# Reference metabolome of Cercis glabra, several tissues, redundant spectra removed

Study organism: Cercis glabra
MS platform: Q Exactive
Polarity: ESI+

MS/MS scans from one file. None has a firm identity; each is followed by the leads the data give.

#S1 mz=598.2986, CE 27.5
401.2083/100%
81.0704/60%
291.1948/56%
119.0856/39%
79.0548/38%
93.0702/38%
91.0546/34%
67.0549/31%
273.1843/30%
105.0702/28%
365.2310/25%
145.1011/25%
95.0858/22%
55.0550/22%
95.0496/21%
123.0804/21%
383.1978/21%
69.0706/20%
Candidate ion formulas, none certain: C31H45NNaO9+ 0.09. Fragments with one fitting formula: 145.1011 C11H13+, 123.0804 C8H11O+, 119.0856 C9H11+, 105.0702 C8H9+, 95.0858 C7H11+, 95.0496 C6H7O+, 93.0702 C7H9+, 91.0546 C7H7+, 81.0704 C6H9+, 79.0548 C6H7+, 69.0706 C5H9+, 67.0549 C5H7+. Commonly read as 91.0546 (benzyl or tropylium), though other structures fit.

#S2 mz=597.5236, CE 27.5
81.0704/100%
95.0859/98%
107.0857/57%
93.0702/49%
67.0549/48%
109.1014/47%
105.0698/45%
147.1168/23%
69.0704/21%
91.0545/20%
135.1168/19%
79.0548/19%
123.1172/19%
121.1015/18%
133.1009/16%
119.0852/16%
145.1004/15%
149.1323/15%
Candidate ion formulas, none certain: C40H69O3+ 0.86. If right, neutral C40H68O3, [M+H]+. Assuming C40H69O3+: fragment formulas: 149.1323 C11H17+, 147.1168 C11H15+, 145.1004 C11H13+, 135.1168 C10H15+, 133.1009 C10H13+, 123.1172 C9H15+, 121.1015 C9H13+, 119.0852 C9H11+, 109.1014 C8H13+, 107.0857 C8H11+, 105.0698 C8H9+, 95.0859 C7H11+, 93.0702 C7H9+, 91.0545 C7H7+, 81.0704 C6H9+, 79.0548 C6H7+, 69.0704 C5H9+, 67.0549 C5H7+.

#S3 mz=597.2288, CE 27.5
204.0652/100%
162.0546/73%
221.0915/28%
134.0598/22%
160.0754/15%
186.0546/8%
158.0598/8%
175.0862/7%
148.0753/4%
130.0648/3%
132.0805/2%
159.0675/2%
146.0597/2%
Candidate ion formulas, none certain: C27H37N2O13+ 0.55. Assuming C27H37N2O13+: fragments: 221.0915 C11H13N2O3+, 204.0652 C11H10NO3+, 186.0546 C11H8NO2+, 175.0862 C10H11N2O+, 162.0546 C9H8NO2+, 160.0754 C10H10NO+, 158.0598 C10H8NO+, 134.0598 C8H8NO+.

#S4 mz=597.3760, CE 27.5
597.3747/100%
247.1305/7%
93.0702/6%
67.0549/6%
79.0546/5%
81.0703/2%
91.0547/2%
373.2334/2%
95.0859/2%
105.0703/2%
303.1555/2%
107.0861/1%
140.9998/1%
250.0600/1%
Likely formula C34H54O7 ([M+Na]+, ion C34H54NaO7+). (p = 0.90).
Peak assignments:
  67.0549 C5H7+
  79.0546 C6H7+
  81.0703 C6H9+
  91.0547 C7H7+
  93.0702 C7H9+
  95.0859 C7H11+
  105.0703 C8H9+
  107.0861 C8H11+
  247.1305 C13H20NaO3+
  597.3747 C34H54NaO7+ (precursor)

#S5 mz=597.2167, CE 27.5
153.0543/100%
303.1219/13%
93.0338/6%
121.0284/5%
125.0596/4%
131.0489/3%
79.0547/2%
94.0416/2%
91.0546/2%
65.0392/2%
Tentative composition C28H37O14+. (p = 0.79).
Peak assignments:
  93.0338 C6H5O+
  121.0284 C7H5O2+
  153.0543 C8H9O3+
  303.1219 C17H19O5+

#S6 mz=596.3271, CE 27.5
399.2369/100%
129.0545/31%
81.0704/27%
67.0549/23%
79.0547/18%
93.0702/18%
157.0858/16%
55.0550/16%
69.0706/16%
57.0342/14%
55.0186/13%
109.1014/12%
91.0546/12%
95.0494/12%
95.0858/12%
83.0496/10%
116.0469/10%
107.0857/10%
Likely formula C27H46O13 ([M+NH4]+, ion C27H50NO13+). (p = 0.87).
Peak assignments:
  55.0186 C3H3O+
  55.0550 C4H7+
  57.0342 C3H5O+
  67.0549 C5H7+
  69.0706 C5H9+
  79.0547 C6H7+
  81.0704 C6H9+
  83.0496 C5H7O+
  91.0546 C7H7+
  93.0702 C7H9+
  95.0494 C6H7O+
  95.0858 C7H11+
  107.0857 C8H11+
  109.1014 C8H13+
  129.0545 C6H9O3+
  157.0858 C8H13O3+
  399.2369 C21H35O7+

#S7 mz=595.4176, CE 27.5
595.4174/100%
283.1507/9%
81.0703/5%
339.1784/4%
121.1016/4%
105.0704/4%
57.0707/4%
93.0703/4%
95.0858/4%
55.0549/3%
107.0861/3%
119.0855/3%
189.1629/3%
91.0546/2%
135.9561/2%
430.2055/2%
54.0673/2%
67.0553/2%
Tentative composition C32H60NaO8+. (p = 0.62).
Peak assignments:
  55.0549 C4H7+
  57.0707 C4H9+
  67.0553 C5H7+
  81.0703 C6H9+
  91.0546 C7H7+
  93.0703 C7H9+
  95.0858 C7H11+
  105.0704 C8H9+
  107.0861 C8H11+
  119.0855 C9H11+
  121.1016 C9H13+
  283.1507 C13H24NaO5+
  339.1784 C16H28NaO6+
  595.4174 C32H60NaO8+ (precursor)

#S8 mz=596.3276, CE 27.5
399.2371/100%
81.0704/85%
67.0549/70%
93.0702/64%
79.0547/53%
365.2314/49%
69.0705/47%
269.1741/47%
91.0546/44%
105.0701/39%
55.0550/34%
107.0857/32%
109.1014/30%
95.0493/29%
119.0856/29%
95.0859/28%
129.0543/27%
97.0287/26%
Likely formula C27H46O13 ([M+NH4]+, ion C27H50NO13+). (p = 0.86).
Peak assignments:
  55.0550 C4H7+
  67.0549 C5H7+
  69.0705 C5H9+
  79.0547 C6H7+
  81.0704 C6H9+
  91.0546 C7H7+
  93.0702 C7H9+
  95.0493 C6H7O+
  95.0859 C7H11+
  97.0287 C5H5O2+
  105.0701 C8H9+
  107.0857 C8H11+
  109.1014 C8H13+
  119.0856 C9H11+
  129.0543 C6H9O3+
  269.1741 C15H25O4+
  399.2371 C21H35O7+

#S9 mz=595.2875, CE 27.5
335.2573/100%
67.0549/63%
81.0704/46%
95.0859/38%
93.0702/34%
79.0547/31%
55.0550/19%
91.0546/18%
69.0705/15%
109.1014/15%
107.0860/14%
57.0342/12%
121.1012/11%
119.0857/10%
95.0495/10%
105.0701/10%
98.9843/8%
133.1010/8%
A weak lead: LPI 18:3, C27H47O12P, [M+H]+. (p = 0.63).
Peak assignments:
  55.0550 C4H7+
  57.0342 C3H5O+
  67.0549 C5H7+
  69.0705 C5H9+
  79.0547 C6H7+
  81.0704 C6H9+
  91.0546 C7H7+
  93.0702 C7H9+
  95.0495 C6H7O+
  95.0859 C7H11+
  98.9843 H4O4P+
  105.0701 C8H9+
  107.0860 C8H11+
  109.1014 C8H13+
  119.0857 C9H11+
  121.1012 C9H13+
  133.1010 C10H13+
  335.2573 C21H35O3+

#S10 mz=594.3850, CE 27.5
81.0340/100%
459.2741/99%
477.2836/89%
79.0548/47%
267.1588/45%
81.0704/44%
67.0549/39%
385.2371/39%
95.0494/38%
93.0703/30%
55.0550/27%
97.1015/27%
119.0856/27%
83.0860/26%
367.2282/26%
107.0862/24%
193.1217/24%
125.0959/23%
Fragments with one fitting formula: 119.0856 C9H11+, 107.0862 C8H11+, 97.1015 C7H13+, 95.0494 C6H7O+, 93.0703 C7H9+, 83.0860 C6H11+, 81.0704 C6H9+, 81.0340 C5H5O+, 79.0548 C6H7+, 67.0549 C5H7+.

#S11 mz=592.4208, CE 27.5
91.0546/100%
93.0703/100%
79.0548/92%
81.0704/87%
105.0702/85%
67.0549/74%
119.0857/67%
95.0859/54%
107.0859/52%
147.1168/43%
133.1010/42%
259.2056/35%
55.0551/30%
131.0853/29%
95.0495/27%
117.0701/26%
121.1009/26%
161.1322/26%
Tentative composition C34H58NO7+.
Peak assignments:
  55.0551 C4H7+
  67.0549 C5H7+
  79.0548 C6H7+
  81.0704 C6H9+
  91.0546 C7H7+
  93.0703 C7H9+
  95.0495 C6H7O+
  95.0859 C7H11+
  105.0702 C8H9+
  107.0859 C8H11+
  117.0701 C9H9+
  119.0857 C9H11+
  121.1009 C9H13+
  131.0853 C10H11+
  133.1010 C10H13+
  147.1168 C11H15+
  161.1322 C12H17+
  259.2056 C18H27O+

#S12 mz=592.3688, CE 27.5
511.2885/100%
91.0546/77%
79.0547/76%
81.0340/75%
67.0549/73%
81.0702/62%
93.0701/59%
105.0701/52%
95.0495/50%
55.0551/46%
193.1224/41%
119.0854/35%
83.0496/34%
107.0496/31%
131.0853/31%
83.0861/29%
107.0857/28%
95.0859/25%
Tentative composition C29H54NO11+. (p = 0.59).
Peak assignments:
  55.0551 C4H7+
  67.0549 C5H7+
  79.0547 C6H7+
  81.0340 C5H5O+
  81.0702 C6H9+
  83.0496 C5H7O+
  83.0861 C6H11+
  91.0546 C7H7+
  93.0701 C7H9+
  95.0495 C6H7O+
  95.0859 C7H11+
  105.0701 C8H9+
  107.0496 C7H7O+
  107.0857 C8H11+
  119.0854 C9H11+
  131.0853 C10H11+
  193.1224 C12H17O2+
  511.2885 C27H43O9+

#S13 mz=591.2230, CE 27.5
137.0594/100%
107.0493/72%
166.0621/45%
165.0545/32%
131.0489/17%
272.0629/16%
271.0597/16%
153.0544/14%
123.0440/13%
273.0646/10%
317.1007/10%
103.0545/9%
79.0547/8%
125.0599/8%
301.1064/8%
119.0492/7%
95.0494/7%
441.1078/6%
Fragments with one fitting formula: 125.0599 C7H9O2+, 123.0440 C7H7O2+, 107.0493 C7H7O+, 103.0545 C8H7+, 95.0494 C6H7O+, 79.0547 C6H7+.

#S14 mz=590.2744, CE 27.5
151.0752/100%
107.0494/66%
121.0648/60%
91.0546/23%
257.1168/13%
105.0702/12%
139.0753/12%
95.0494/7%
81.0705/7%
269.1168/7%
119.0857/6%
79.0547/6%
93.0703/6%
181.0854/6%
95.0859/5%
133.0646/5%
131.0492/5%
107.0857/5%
Tentative composition C34H40NO8+. (p = 0.58).
Peak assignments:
  79.0547 C6H7+
  81.0705 C6H9+
  91.0546 C7H7+
  93.0703 C7H9+
  95.0494 C6H7O+
  95.0859 C7H11+
  105.0702 C8H9+
  107.0494 C7H7O+
  107.0857 C8H11+
  119.0857 C9H11+
  121.0648 C8H9O+
  131.0492 C9H7O+
  133.0646 C9H9O+
  139.0753 C8H11O2+
  151.0752 C9H11O2+
  181.0854 C10H13O3+
  257.1168 C16H17O3+
  269.1168 C17H17O3+

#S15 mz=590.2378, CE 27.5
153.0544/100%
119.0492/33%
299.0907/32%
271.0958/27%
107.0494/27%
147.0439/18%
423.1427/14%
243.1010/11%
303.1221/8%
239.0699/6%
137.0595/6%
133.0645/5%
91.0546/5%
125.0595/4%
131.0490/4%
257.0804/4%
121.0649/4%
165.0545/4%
Candidate ion formulas, none certain: C33H36NO9+ 0.54. Assuming C33H36NO9+: peaks explained: 423.1427 C24H23O7+, 303.1221 C17H19O5+, 299.0907 C17H15O5+, 271.0958 C16H15O4+, 243.1010 C15H15O3+, 239.0699 C15H11O3+, 153.0544 C8H9O3+, 147.0439 C9H7O2+, 137.0595 C8H9O2+, 133.0645 C9H9O+, 131.0490 C9H7O+, 125.0595 C7H9O2+, 119.0492 C8H7O+, 107.0494 C7H7O+, 91.0546 C7H7+.

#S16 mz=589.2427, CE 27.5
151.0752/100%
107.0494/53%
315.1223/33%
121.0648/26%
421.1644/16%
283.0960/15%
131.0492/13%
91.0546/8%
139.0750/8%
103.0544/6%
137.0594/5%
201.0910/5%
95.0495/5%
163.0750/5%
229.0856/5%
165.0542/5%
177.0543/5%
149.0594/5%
Candidate ion formulas, none certain: C34H37O9+ 0.61. If right, neutral C34H36O9, [M+H]+. Assuming C34H37O9+: peaks explained: 421.1644 C25H25O6+, 315.1223 C18H19O5+, 283.0960 C17H15O4+, 229.0856 C14H13O3+, 201.0910 C13H13O2+, 177.0543 C10H9O3+, 165.0542 C9H9O3+, 163.0750 C10H11O2+, 151.0752 C9H11O2+, 149.0594 C9H9O2+, 139.0750 C8H11O2+, 137.0594 C8H9O2+, 131.0492 C9H7O+, 121.0648 C8H9O+, 107.0494 C7H7O+, 103.0544 C8H7+, 95.0495 C6H7O+, 91.0546 C7H7+.

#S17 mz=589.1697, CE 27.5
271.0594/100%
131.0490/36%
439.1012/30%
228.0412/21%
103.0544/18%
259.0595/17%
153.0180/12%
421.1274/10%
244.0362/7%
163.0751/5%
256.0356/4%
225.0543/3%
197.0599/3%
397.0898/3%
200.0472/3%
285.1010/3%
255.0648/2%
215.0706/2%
Tentative composition C32H29O11+. (p = 0.81).
Peak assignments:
  103.0544 C8H7+
  131.0490 C9H7O+
  153.0180 C7H5O4+
  163.0751 C10H11O2+
  228.0412 C13H8O4+•
  259.0595 C14H11O5+
  271.0594 C15H11O5+
  421.1274 C24H21O7+
  439.1012 C23H19O9+

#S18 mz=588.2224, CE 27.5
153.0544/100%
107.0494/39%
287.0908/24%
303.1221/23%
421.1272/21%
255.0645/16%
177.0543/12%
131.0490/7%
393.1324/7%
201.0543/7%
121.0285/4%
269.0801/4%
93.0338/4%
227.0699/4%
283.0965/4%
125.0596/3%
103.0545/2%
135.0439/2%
Candidate ion formulas, none certain: C33H34NO9+ 0.54. Assuming C33H34NO9+: peaks explained: 421.1272 C24H21O7+, 393.1324 C23H21O6+, 303.1221 C17H19O5+, 287.0908 C16H15O5+, 269.0801 C16H13O4+, 255.0645 C15H11O4+, 201.0543 C12H9O3+, 177.0543 C10H9O3+, 153.0544 C8H9O3+, 131.0490 C9H7O+, 121.0285 C7H5O2+, 107.0494 C7H7O+.

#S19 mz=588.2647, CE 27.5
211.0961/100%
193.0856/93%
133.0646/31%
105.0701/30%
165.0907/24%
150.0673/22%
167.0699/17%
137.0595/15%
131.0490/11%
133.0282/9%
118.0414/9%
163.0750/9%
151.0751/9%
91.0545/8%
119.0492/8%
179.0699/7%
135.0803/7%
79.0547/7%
[M+NH4]+ of C27H38O13; a weak lead is COc1cc(C(O)C(CO)Oc2c(OC)cc(CCCO)cc2OC)ccc1OC1OC(CO)C(O)C(O)C1O or something close to it. (p = 0.52).
Peak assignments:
  79.0547 C6H7+
  91.0545 C7H7+
  105.0701 C8H9+
  119.0492 C8H7O+
  131.0490 C9H7O+
  133.0282 C8H5O2+
  133.0646 C9H9O+
  135.0803 C9H11O+
  137.0595 C8H9O2+
  150.0673 C9H10O2+•
  151.0751 C9H11O2+
  163.0750 C10H11O2+
  165.0907 C10H13O2+
  167.0699 C9H11O3+
  179.0699 C10H11O3+
  193.0856 C11H13O3+
  211.0961 C11H15O4+

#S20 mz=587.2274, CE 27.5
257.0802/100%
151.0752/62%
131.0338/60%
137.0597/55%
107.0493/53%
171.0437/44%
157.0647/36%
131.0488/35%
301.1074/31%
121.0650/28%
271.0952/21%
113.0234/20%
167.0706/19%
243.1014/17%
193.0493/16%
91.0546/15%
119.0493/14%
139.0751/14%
Candidate ion formulas, none certain: C34H35O9+ 0.63. If right, neutral C34H34O9, [M+H]+. Assuming C34H35O9+: fragments: 301.1074 C17H17O5+, 257.0802 C15H13O4+, 243.1014 C15H15O3+, 193.0493 C10H9O4+, 171.0437 C11H7O2+, 167.0706 C9H11O3+, 157.0647 C11H9O+, 151.0752 C9H11O2+, 139.0751 C8H11O2+, 137.0597 C8H9O2+, 131.0488 C9H7O+, 131.0338 C5H7O4+, 121.0650 C8H9O+, 119.0493 C8H7O+, 113.0234 C5H5O3+, 107.0493 C7H7O+, 91.0546 C7H7+.

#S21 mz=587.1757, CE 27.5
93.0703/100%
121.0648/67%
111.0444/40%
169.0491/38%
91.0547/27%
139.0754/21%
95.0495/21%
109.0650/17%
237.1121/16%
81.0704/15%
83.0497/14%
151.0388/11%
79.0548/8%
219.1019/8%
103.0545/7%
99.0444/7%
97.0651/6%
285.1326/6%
Candidate ion formulas, none certain: C29H31O13+ 0.90. If right, neutral C29H30O13, [M+H]+. Assuming C29H31O13+: fragment formulas: 285.1326 C14H21O6+, 237.1121 C13H17O4+, 219.1019 C13H15O3+, 169.0491 C8H9O4+, 151.0388 C8H7O3+, 139.0754 C8H11O2+, 121.0648 C8H9O+, 111.0444 C6H7O2+, 109.0650 C7H9O+, 103.0545 C8H7+, 99.0444 C5H7O2+, 97.0651 C6H9O+, 95.0495 C6H7O+, 93.0703 C7H9+, 91.0547 C7H7+, 83.0497 C5H7O+, 81.0704 C6H9+, 79.0548 C6H7+.

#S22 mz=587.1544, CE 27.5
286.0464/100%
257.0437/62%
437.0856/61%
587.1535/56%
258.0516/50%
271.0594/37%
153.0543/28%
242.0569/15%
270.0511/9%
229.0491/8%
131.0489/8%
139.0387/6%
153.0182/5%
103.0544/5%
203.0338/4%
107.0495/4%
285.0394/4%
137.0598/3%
Candidate ion formulas, none certain: C32H27O11+ 0.79. If right, neutral C32H26O11, [M+H]+. Assuming C32H27O11+: fragment formulas: 437.0856 C23H17O9+, 271.0594 C15H11O5+, 257.0437 C14H9O5+, 229.0491 C13H9O4+, 203.0338 C11H7O4+, 153.0543 C8H9O3+, 153.0182 C7H5O4+, 139.0387 C7H7O3+, 131.0489 C9H7O+, 107.0495 C7H7O+, 103.0544 C8H7+.

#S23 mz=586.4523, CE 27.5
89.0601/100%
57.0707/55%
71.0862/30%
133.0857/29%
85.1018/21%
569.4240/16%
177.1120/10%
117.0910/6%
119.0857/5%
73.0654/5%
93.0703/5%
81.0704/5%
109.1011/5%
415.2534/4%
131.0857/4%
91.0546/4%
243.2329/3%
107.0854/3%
[M+NH4]+ of C29H60O10; a weak lead is CCCCCCCCCCCOCCOCCOCCOCCOCCOCCOCCOCCOCCO or something close to it. Class: Organooxygen compounds. (p = 0.60).
Chance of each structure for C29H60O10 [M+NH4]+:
  CCCCCCCCCCCOCCOCCOCCOCCOCCOCCOCCOCCOCCO (0.60)
  none of these (0.40)
Peak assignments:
  57.0707 C4H9+
  71.0862 C5H11+
  73.0654 C4H9O+
  81.0704 C6H9+
  85.1018 C6H13+
  89.0601 C4H9O2+
  93.0703 C7H9+
  109.1011 C8H13+
  117.0910 C6H13O2+
  119.0857 C9H11+
  131.0857 C10H11+
  133.0857 C6H13O3+
  177.1120 C8H17O4+
  415.2534 C18H39O10+
  569.4240 C29H61O10+

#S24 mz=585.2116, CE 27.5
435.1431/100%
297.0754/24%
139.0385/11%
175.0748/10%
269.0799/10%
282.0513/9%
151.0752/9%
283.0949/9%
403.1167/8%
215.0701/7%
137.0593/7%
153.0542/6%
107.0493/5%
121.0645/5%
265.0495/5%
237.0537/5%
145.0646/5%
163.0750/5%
Candidate ion formulas, none certain: C34H33O9+ 0.74. Assuming C34H33O9+: assigned ions: 435.1431 C25H23O7+, 403.1167 C24H19O6+, 297.0754 C17H13O5+, 269.0799 C16H13O4+, 265.0495 C16H9O4+, 215.0701 C13H11O3+, 175.0748 C11H11O2+, 163.0750 C10H11O2+, 153.0542 C8H9O3+, 151.0752 C9H11O2+, 145.0646 C10H9O+, 139.0385 C7H7O3+, 137.0593 C8H9O2+, 121.0645 C8H9O+, 107.0493 C7H7O+.

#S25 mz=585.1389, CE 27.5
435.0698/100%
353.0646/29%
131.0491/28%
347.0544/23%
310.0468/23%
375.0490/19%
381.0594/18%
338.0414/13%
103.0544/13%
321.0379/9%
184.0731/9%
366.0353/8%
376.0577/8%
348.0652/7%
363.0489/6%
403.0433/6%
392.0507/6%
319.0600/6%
Tentative composition C32H25O11+. (p = 0.59).
Peak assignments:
  103.0544 C8H7+
  131.0491 C9H7O+
  310.0468 C17H10O6+•
  319.0600 C19H11O5+
  338.0414 C18H10O7+•
  347.0544 C20H11O6+
  353.0646 C19H13O7+
  363.0489 C20H11O7+
  375.0490 C21H11O7+
  381.0594 C20H13O8+
  435.0698 C23H15O9+
